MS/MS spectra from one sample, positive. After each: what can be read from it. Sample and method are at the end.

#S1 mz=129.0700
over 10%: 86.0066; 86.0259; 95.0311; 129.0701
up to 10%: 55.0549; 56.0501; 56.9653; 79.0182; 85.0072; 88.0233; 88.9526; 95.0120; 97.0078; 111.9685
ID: Best ion formula, uncertain: C10H9+. It comes off at 4.1 min.

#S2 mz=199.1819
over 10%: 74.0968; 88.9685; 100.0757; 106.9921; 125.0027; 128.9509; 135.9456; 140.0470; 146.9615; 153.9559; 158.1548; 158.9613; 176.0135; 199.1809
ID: Best ion formula, uncertain: C11H23N2O+. A better scan would help confirm this. Much of the strong signal is not assigned to this ion. It comes off at 4.1 min.

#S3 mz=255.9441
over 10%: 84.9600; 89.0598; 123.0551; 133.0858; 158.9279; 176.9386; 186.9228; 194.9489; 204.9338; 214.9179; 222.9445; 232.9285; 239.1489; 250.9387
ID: Likely inorganic or metal-containing ion. Confidence 0.80. It comes off at 4.1 min.

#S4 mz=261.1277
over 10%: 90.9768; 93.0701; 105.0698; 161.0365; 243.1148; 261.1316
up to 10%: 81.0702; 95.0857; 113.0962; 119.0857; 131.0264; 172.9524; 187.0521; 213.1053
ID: By mass alone: 95.0857 C7H11+, 93.0701 C7H9+, 81.0702 C6H9+. No confident formula. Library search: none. It comes off at 4.1 min.

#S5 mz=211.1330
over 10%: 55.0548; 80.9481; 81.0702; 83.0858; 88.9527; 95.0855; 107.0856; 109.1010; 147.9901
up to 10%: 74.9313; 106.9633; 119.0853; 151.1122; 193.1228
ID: Likely formula C12H18O3 ([M+H]+, ion C12H19O3+). Much of the strong signal is not assigned to this ion. It comes off at 4.1 min.

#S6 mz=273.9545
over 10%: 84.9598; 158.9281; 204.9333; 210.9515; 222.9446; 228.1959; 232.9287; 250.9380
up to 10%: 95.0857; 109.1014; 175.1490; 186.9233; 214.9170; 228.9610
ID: Likely inorganic or metal-containing ion. Confidence 0.80. It comes off at 4.1 min.

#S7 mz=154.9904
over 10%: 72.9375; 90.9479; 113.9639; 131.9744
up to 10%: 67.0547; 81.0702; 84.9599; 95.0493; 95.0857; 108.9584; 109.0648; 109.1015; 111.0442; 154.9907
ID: Likely inorganic or metal-containing ion. Confidence 0.80. It comes off at 4.2 min.

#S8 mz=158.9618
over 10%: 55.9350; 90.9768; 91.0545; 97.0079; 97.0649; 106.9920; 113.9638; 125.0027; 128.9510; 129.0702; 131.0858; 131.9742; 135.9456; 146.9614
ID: Probably not a sample metabolite as such: iron adduct ion, FeC3H5NO3+. Confidence 0.97. It comes off at 4.2 min.

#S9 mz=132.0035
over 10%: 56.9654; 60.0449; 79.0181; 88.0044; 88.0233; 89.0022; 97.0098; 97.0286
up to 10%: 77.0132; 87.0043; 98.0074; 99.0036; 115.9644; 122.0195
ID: No confident formula. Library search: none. It comes off at 4.2 min.

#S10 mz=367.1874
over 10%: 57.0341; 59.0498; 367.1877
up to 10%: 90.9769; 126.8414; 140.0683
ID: By mass alone: 59.0498 C3H7O+, 57.0341 C3H5O+. No confident formula. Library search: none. It comes off at 4.2 min.

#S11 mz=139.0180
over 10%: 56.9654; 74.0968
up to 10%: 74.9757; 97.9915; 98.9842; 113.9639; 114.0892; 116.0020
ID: Likely inorganic or metal-containing ion. Confidence 0.80. It comes off at 4.2 min.

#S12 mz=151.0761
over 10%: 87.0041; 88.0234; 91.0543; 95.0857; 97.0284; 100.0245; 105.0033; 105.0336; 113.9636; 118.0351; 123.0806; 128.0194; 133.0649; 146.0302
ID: Likely formula C9H10O2 ([M+H]+, ion C9H11O2+). Much of the strong signal is not assigned to this ion. It comes off at 4.2 min.

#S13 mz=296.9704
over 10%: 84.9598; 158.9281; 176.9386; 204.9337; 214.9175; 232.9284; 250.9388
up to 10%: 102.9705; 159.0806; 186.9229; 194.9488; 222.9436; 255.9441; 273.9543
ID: Likely inorganic or metal-containing ion. Confidence 0.80. It comes off at 4.2 min.

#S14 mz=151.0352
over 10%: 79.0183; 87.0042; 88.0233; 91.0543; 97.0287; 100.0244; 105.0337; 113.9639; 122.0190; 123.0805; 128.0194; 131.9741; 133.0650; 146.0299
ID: By mass alone: 97.0287 C5H5O2+. No confident formula. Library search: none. It comes off at 4.3 min.

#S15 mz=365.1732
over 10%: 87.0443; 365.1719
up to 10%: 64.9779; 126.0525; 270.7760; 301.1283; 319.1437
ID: Likely formula C21H26O4 ([M+Na]+, ion C21H26NaO4+). Another ion of the same compound would help confirm this. Confidence 0.76. It comes off at 4.3 min.
Peak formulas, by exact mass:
87.0443: C4H7O2+
365.1719: C21H26NaO4+ precursor

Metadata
Sample origin: Homo sapiens
Mass spectrometer: Q Exactive
Method: C18 positive ESI, Q Exactive
Run type: standard
Material: standard mix of compounds
Dataset: Amerindians UrbanizationGradient
Keywords: feces, urine, skin, urban
